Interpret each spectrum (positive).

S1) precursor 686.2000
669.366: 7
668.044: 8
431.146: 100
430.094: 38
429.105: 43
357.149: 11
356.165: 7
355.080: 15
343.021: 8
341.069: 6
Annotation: Reads as siloxane background ion. A better scan would help confirm this. Retention 0.5 min.

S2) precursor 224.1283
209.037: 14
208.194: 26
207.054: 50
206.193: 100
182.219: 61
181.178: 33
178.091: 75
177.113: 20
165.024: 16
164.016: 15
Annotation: Tentative composition C12H18NO3+. A better scan would help confirm this. Some main peaks are unassigned, so the spectrum may be mixed. Retention 0.7 min.

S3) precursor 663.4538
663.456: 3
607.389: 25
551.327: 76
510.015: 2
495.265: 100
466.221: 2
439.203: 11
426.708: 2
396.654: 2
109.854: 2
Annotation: [M+H]+ of C42H63O4P, probably Tris(2,4-di-tert-butylphenyl)phosphate, CC(C)(C)c1ccc(OP(=O)(Oc2ccc(C(C)(C)C)cc2C(C)(C)C)Oc2ccc(C(C)(C)C)cc2C(C)(C)C)c(C(C)(C)C)c1. Class: Organic phosphoric acids and derivatives. Retention 0.7 min.
Assigned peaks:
- m/z 663.456 C42H64O4P+ (precursor)
- m/z 607.389 C38H56O4P+
- m/z 551.327 C34H48O4P+
- m/z 495.265 C30H40O4P+
- m/z 439.203 C26H32O4P+
Chance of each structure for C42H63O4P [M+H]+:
- 0.80 Tris(2,4-di-tert-butylphenyl)phosphate, CC(C)(C)c1ccc(OP(=O)(Oc2ccc(C(C)(C)C)cc2C(C)(C)C)Oc2ccc(C(C)(C)C)cc2C(C)(C)C)c(C(C)(C)C)c1
- 0.04 tris(3,5-ditert-butylphenyl) phosphate, CC(C)(C)c1cc(OP(=O)(Oc2cc(C(C)(C)C)cc(C(C)(C)C)c2)Oc2cc(C(C)(C)C)cc(C(C)(C)C)c2)cc(C(C)(C)C)c1
- 0.16 not listed

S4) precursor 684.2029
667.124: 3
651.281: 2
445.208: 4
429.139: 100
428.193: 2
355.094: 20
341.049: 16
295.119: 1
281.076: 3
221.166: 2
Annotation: Reads as siloxane background ion. A better scan would help confirm this. Retention 0.2 min.

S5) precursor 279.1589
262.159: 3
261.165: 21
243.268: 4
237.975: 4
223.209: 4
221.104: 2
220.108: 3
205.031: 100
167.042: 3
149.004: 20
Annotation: The ion is C16H23O4+. A better scan would help confirm this. Some main peaks are unassigned, so the spectrum may be mixed. Retention 0.1 min.

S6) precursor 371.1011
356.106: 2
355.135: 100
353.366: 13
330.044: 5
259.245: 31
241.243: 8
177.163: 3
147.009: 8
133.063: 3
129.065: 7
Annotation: Reads as siloxane background ion. A better scan would help confirm this. Retention 0.1 min.

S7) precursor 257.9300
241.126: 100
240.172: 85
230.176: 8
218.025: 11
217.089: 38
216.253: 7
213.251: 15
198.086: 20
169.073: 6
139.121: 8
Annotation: Reads as inorganic or metal-containing ion. A better scan would help confirm this. Retention 0.1 min.

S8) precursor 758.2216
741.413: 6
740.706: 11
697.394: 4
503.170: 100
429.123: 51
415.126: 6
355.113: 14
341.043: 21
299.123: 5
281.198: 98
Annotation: Reads as siloxane background ion. A better scan would help confirm this. Retention 0.7 min.

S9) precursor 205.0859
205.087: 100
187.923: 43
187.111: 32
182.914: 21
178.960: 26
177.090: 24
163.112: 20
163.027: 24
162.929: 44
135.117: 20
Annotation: Precursor loses CO to 177.090. No formula scored well. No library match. Retention 0.8 min.

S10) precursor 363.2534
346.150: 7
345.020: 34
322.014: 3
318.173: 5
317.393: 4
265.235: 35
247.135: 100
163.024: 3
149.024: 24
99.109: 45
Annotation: Tentative composition C22H35O4+. Retention 0.3 min.

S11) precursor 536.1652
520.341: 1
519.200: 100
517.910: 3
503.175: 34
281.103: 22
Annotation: Reads as siloxane background ion. A better scan would help confirm this. Retention 0.2 min.

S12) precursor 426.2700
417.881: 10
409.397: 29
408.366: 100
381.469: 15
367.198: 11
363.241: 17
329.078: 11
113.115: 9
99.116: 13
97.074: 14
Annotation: Precursor loses C3H9N to 367.198. Fragments with one fitting formula: 99.116 C7H15+. No formula scored well. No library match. Retention 0.4 min.

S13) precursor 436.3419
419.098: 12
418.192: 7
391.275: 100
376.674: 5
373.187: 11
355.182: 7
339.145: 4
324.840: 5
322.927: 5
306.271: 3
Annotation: Tentative composition C26H46NO4+. Retention 0.4 min.

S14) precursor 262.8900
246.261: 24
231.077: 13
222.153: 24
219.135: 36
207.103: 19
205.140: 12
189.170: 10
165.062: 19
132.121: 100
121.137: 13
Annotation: Reads as inorganic or metal-containing ion. A better scan would help confirm this. Retention 0.6 min.

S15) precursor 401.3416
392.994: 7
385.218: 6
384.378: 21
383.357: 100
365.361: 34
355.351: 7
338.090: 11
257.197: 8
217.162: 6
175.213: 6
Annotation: Tentative composition C27H45O2+. Some main peaks are unassigned, so the spectrum may be mixed. Retention 0.3 min.

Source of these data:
Species: Mus musculus; MERS coronavirus
Mass spectrometer: LTQ Orbitrap Velos
Treatment: icMERS-CoV MA1 infection, 5x10^4 pfu
Strain: C57BL/6J-hDPP4
Time: day 7
Method: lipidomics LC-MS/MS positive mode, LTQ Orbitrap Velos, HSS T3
Material: lung
Dose: 5x10^4 pfu
Project: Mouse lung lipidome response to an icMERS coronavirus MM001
